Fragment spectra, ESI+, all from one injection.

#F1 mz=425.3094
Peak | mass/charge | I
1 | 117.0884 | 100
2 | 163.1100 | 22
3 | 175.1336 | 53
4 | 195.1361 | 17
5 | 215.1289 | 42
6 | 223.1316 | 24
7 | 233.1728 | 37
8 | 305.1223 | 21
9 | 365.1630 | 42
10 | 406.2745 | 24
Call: Best ion formula, uncertain: C21H45O8+. RT 244 s.

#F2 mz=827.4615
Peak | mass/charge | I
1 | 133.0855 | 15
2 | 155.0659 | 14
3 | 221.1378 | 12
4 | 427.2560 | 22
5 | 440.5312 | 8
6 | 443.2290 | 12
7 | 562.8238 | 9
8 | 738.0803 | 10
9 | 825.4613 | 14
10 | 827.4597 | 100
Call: Best ion formula, uncertain: C37H72NaO18+. Another ion of the same compound would help confirm this. RT 244 s.

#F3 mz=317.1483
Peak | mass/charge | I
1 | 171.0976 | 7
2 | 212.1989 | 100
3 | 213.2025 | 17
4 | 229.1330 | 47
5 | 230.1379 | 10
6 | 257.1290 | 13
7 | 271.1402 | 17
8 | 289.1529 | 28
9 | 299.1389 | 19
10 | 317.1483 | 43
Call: Best ion formula, uncertain: C17H21N2O4+. RT 242 s.

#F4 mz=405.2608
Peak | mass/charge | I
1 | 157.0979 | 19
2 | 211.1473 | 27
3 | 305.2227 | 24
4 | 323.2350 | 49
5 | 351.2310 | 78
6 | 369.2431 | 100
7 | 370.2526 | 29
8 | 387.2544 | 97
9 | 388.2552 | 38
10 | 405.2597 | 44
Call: Likely formula C24H36O5 ([M+H]+, ion C24H37O5+). RT 247 s.

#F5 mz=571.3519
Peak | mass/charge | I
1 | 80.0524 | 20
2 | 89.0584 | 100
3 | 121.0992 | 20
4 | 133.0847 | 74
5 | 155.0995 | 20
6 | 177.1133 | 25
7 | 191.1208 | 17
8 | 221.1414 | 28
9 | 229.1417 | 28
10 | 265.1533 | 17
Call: Best ion formula, uncertain: C30H51O10+. A better scan would help confirm this. RT 246 s.

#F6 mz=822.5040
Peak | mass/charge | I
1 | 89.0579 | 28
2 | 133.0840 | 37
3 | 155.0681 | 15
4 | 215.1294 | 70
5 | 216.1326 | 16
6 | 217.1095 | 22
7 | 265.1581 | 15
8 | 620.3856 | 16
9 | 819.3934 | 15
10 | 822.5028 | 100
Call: Ion formula C37H76NO18+; adduct and structure open. A better scan would help confirm this. RT 244 s.
Peaks:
  89.0579 = C4H9O2+
  133.0840 = C6H13O3+
  155.0681 = C8H11O3+
  265.1581 = C19H21O+
  822.5028 = C37H76NO18+ precursor

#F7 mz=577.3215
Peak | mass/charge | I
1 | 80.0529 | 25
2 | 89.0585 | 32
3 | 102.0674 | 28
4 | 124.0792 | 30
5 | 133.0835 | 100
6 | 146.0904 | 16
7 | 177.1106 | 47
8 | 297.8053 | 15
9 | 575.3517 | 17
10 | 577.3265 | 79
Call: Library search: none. Formula: undetermined. By mass alone: 146.0904 C5H12N3O2+, 89.0585 C4H9O2+. Commonly read as 89.0585 (polyethylene glycol unit), though other structures fit. RT 246 s.

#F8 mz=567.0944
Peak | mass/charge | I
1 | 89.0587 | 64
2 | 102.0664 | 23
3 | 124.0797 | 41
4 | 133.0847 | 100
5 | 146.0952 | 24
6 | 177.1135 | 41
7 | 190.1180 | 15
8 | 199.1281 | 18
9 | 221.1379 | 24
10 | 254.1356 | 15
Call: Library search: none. Formula: undetermined. By mass alone: 146.0952 C10H12N+, 89.0587 C4H9O2+. Commonly read as 89.0587 (polyethylene glycol unit), though other structures fit. RT 246 s.

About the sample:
Organism: Homo sapiens
MS platform: maXis
Study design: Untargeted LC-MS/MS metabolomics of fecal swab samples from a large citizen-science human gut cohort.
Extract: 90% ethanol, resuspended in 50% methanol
Clinical group: unhealthy (not otherwise specified)
Material: feces
Study: AmericanGut3K dataset
Tags: Fecal
